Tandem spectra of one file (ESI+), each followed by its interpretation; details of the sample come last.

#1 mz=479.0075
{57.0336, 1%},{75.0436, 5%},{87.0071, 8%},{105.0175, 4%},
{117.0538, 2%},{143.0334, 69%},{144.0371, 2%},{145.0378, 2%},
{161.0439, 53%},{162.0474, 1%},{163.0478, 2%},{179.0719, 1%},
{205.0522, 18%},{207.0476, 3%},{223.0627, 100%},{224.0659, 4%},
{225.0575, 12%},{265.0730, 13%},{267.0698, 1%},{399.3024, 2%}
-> Fragments with one fitting formula: 161.0439 C6H9O5+, 143.0334 C6H7O4+, 87.0071 C3H3O3+, 75.0436 C3H7O2+. No confident formula. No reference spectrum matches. It comes off at 374 s.

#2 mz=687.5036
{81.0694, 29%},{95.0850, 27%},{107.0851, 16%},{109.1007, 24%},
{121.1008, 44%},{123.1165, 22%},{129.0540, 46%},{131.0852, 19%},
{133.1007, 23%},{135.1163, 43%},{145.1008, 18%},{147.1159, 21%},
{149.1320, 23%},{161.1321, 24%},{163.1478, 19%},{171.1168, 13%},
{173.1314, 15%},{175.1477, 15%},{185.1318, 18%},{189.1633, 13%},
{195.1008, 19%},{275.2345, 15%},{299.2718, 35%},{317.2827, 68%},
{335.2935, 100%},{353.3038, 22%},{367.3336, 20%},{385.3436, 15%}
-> Formula candidates: C38H71O10+, score 0.85. The first would be C38H70O10 as [M+H]+. Assuming C38H71O10+: fragments: 367.3336 C27H43+, 353.3038 C22H41O3+, 335.2935 C22H39O2+, 317.2827 C22H37O+, 299.2718 C22H35+, 195.1008 C11H15O3+, 189.1633 C14H21+, 185.1318 C14H17+, 175.1477 C13H19+, 173.1314 C13H17+, 171.1168 C13H15+, 163.1478 C12H19+, 161.1321 C12H17+, 149.1320 C11H17+, 147.1159 C11H15+, 145.1008 C11H13+, 135.1163 C10H15+, 133.1007 C10H13+, 131.0852 C10H11+, 129.0540 C6H9O3+, 123.1165 C9H15+, 121.1008 C9H13+, 109.1007 C8H13+, 107.0851 C8H11+, 95.0850 C7H11+, 81.0694 C6H9+. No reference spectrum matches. It comes off at 385 s.

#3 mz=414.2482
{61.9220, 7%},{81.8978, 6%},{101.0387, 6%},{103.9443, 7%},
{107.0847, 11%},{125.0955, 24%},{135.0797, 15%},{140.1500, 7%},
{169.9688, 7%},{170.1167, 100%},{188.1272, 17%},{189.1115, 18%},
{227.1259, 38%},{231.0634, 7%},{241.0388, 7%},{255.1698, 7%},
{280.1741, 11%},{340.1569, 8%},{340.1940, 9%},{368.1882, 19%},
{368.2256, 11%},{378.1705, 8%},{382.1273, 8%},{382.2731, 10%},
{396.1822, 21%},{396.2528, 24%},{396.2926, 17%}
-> Tentative composition C21H36NO7+. A better scan would help confirm this. Estimated probability 0.82. It comes off at 370 s.
Peak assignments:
  m/z 280.1741 C12H26NO6+
  m/z 227.1259 C12H19O4+
  m/z 189.1115 C9H17O4+
  m/z 188.1272 C9H18NO3+
  m/z 170.1167 C9H16NO2+
  m/z 135.0797 C9H11O+
  m/z 125.0955 C8H13O+
  m/z 107.0847 C8H11+
  m/z 101.0387 C8H5+

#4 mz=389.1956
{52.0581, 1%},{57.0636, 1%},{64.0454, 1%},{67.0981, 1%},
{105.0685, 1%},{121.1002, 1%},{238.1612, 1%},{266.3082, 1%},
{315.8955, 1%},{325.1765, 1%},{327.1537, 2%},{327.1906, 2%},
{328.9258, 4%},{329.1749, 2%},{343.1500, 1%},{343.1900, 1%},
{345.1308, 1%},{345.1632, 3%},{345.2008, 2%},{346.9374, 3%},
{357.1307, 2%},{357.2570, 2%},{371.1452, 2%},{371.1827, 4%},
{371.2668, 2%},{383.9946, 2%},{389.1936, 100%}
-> Ion C22H29O6+, likely [M+H]+ of C22H28O6; structure open. It comes off at 376 s.

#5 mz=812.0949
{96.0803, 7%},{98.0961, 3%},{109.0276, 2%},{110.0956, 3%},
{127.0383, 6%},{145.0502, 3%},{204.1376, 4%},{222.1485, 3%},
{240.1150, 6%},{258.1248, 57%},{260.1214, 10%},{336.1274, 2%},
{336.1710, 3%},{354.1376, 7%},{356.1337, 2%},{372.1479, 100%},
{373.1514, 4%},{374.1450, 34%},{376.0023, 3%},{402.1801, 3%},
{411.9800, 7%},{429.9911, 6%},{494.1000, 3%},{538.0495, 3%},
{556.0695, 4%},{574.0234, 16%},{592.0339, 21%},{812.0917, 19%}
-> Fragments with one fitting formula: 127.0383 C6H7O3+, 96.0803 C6H10N+. No confident formula. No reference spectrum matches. It comes off at 370 s.

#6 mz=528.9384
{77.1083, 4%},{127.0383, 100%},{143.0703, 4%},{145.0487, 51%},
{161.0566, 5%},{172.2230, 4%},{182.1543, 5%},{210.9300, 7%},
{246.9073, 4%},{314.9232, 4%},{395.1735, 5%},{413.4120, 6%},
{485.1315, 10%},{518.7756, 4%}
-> Fragments with one fitting formula: 145.0487 C6H9O4+, 127.0383 C6H7O3+. No confident formula. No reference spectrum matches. It comes off at 377 s.

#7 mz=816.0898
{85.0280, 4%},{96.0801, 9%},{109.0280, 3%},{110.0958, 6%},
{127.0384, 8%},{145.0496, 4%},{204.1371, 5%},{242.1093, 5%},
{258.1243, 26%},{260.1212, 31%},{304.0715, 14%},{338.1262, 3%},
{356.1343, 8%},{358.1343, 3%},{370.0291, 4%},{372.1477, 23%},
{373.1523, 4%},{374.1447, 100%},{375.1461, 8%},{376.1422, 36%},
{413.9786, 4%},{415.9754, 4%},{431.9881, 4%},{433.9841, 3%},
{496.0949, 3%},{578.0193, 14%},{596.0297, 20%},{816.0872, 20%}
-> Fragments with one fitting formula: 127.0384 C6H7O3+, 110.0958 C7H12N+, 96.0801 C6H10N+. No confident formula. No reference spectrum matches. It comes off at 371 s.

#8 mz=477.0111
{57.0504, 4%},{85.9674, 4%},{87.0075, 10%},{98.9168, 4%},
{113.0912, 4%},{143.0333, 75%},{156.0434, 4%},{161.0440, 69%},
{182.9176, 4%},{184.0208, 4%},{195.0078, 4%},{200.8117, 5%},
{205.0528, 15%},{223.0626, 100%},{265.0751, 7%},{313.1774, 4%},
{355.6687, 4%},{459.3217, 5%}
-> Fragments with one fitting formula: 161.0440 C6H9O5+, 143.0333 C6H7O4+, 87.0075 C3H3O3+. No confident formula. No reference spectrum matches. It comes off at 372 s.

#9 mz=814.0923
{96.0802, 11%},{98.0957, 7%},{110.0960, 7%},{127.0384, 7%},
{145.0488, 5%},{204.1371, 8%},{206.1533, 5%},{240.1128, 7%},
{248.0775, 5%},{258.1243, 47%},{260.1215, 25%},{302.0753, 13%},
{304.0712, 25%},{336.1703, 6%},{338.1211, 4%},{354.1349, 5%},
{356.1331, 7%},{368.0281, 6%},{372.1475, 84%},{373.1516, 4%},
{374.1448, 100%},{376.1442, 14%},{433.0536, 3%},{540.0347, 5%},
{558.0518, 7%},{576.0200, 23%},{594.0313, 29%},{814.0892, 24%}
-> Fragments with one fitting formula: 145.0488 C6H9O4+, 127.0384 C6H7O3+, 110.0960 C7H12N+, 98.0957 C6H12N+, 96.0802 C6H10N+. No confident formula. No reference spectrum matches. It comes off at 372 s.

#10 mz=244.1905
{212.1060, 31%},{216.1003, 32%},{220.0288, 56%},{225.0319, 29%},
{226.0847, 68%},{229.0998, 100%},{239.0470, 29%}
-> Composition C13H26NO3+; not identified further. A better scan would help confirm this. It comes off at 386 s.

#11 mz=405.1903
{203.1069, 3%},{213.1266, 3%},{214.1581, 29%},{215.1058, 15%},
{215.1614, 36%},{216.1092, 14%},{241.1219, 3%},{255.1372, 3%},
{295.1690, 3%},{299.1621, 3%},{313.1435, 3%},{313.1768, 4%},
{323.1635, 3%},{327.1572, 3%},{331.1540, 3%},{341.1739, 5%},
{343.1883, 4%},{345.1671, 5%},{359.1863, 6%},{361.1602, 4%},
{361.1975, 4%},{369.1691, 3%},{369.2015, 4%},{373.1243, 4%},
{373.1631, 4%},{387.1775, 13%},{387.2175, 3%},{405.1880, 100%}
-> Ion C22H29O7+, likely [M+H]+ of C22H28O7; structure open. It comes off at 376 s.

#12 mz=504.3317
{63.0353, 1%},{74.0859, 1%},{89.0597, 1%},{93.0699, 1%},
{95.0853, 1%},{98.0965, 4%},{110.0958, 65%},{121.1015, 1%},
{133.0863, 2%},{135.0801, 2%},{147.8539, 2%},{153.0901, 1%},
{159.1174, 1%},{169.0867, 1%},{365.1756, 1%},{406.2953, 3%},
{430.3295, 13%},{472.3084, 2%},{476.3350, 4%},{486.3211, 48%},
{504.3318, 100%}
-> Ion C29H46NO6+, likely [M+H]+ of C29H45NO6; structure open. Estimated probability 0.90. It comes off at 372 s.
Peak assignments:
  m/z 504.3318 precursor
  m/z 476.3350 C28H46NO5+ (loss of CO)
  m/z 430.3295 C27H44NO3+ (loss of C2H2O3)
  m/z 110.0958 C7H12N+
  m/z 98.0965 C6H12N+

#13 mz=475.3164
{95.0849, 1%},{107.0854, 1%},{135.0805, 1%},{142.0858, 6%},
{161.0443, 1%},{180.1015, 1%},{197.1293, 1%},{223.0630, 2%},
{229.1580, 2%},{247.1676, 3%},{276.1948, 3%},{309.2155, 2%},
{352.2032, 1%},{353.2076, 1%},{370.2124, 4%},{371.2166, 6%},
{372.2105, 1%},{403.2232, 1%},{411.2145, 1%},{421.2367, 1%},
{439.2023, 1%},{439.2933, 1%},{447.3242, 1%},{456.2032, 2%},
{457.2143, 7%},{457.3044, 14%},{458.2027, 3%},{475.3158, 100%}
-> Composition C27H43N2O5+; not identified further. A better scan would help confirm this. Estimated probability 0.93. It comes off at 379 s.
Peak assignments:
  m/z 475.3158 precursor
  m/z 457.3044 C27H41N2O4+ (loss of H2O)
  m/z 439.2933 C27H39N2O3+ (loss of 2 H2O)
  m/z 370.2124 C23H30O4+•
  m/z 309.2155 C17H29N2O3+
  m/z 276.1948 C17H26NO2+
  m/z 247.1676 C16H23O2+
  m/z 229.1580 C16H21O+
  m/z 180.1015 C10H14NO2+
  m/z 161.0443 C6H9O5+
  m/z 142.0858 C7H12NO2+
  m/z 135.0805 C9H11O+
  m/z 107.0854 C8H11+
  m/z 95.0849 C7H11+

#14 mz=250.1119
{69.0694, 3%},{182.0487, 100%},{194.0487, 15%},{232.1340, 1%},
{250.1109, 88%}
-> Tentatively N-(3-methylbut-2-enyl)-2-methylsulfanyl-7H-purin-6-amine, CSc1nc(NCC=C(C)C)c2[nH]cnc2n1 (C11H15N5S, [M+H]+). Estimated probability 0.62. It comes off at 378 s.
Peak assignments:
  m/z 250.1109 precursor
  m/z 194.0487 C7H8N5S+ (loss of C4H8)
  m/z 182.0487 C6H8N5S+ (loss of C5H8)
Candidates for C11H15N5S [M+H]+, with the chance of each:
  N-(3-methylbut-2-enyl)-2-methylsulfanyl-7H-purin-6-amine, CSc1nc(NCC=C(C)C)c2[nH]cnc2n1: 0.62
  other: 0.38

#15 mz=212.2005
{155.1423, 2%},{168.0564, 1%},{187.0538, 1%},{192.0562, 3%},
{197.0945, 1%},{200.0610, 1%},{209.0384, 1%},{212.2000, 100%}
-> Tentative composition C13H26NO+. This spectrum alone may not be enough to confirm it. It comes off at 374 s.

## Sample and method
Source given for the study: environmental samples
Acquired on: LTQ Orbitrap Elite
Study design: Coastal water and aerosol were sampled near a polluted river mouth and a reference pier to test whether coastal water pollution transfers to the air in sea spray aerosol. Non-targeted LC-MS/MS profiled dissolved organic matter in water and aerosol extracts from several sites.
Extract: PPL solid-phase extraction
Material: seawater or river water
Latitude and longitude as deposited: 32.87 N, 117.26 W
Setting: pier ocean water
Method: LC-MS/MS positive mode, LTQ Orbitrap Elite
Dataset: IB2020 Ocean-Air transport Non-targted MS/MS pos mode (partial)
